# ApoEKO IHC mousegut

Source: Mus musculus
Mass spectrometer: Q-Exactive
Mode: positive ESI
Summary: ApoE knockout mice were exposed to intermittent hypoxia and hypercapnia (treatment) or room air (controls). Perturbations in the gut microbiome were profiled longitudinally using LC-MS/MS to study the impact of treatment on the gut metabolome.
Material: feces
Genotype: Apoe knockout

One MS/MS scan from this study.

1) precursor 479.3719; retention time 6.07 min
57.0704(100.00) [C4H9+];69.0703(40.70) [C5H9+];71.0859(92.92) [C5H11+];81.0701(50.00) [C6H9+];83.0858(40.28) [C6H11+];85.1014(66.31) [C6H13+];95.0857(52.73) [C7H11+];109.1015(39.23) [C8H13+];127.0758(97.31) [C7H11O2+];129.0551(90.33) [C6H9O3+]
-> Ion formula probably C29H51O5+. Another ion of the same compound would help confirm this. (p = 0.70)
